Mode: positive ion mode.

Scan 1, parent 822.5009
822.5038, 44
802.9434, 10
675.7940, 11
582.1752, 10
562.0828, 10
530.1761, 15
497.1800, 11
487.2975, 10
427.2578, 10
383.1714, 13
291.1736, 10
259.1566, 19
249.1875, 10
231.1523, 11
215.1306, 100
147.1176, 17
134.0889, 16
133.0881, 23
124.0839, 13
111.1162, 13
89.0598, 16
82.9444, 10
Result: Best ion formula, uncertain: C37H76NO18+. This scan alone may not settle the call. Retention 243 s.
Peak formulas, by exact mass: 822.5038 = precursor; 383.1714 = C19H27O8+; 291.1736 = C21H23O+; 259.1566 = C13H23O5+; 249.1875 = C16H25O2+; 215.1306 = C14H17NO+•; 147.1176 = C11H15+; 111.1162 = C8H15+; 89.0598 = C4H9O2+

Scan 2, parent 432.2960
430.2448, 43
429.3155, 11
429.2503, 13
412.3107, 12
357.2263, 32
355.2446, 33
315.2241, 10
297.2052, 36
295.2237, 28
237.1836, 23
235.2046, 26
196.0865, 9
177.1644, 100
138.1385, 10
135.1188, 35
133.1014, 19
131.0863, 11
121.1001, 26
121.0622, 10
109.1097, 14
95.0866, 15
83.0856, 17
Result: Best ion formula, uncertain: C20H43NNaO7+. This ion alone may not settle the call. Retention 339 s.
Peak formulas, by exact mass: 357.2263 = C17H34NaO6+ loss of C3H9NO; 355.2446 = C18H36NaO5+ loss of C2H7NO2; 295.2237 = C16H32NaO3+; 237.1836 = C13H26NaO2+; 235.2046 = C14H28NaO+; 177.1644 = C13H21+; 131.0863 = C10H11+; 95.0866 = C7H11+; 83.0856 = C6H11+

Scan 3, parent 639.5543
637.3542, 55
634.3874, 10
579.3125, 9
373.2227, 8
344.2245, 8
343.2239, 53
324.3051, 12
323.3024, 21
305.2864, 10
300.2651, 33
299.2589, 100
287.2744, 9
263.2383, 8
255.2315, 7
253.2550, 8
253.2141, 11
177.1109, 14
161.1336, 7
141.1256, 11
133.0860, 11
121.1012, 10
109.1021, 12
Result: Best ion formula, uncertain: C39H75O6+. This scan alone may not settle the call. Retention 399 s.

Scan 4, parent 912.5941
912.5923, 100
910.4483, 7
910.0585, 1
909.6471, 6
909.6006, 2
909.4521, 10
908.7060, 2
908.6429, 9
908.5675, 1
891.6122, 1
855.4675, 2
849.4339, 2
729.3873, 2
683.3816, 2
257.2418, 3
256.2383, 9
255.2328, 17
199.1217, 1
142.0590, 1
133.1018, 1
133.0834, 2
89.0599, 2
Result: Low-mass fragments fit 89.0599 C4H9O2+. Retention 406 s.

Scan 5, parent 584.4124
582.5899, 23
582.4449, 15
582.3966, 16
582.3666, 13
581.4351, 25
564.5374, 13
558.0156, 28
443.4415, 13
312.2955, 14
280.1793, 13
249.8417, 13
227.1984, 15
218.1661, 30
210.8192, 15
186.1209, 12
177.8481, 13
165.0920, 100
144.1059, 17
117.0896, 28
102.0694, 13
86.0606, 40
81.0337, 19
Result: Low-mass fragments fit 86.0606 C4H8NO+. Retention 526 s.

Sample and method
Species: Homo sapiens
Mass spectrometer: maXis impact HD
Preparation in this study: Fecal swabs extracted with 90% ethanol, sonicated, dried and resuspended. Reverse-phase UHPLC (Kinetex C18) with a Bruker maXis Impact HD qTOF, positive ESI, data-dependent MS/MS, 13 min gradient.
Material: stool (fecal swab)
Extract: 90% ethanol-water
Method: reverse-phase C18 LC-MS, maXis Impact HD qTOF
Title: American Gut Phase 1 - Metabolomics
MassIVE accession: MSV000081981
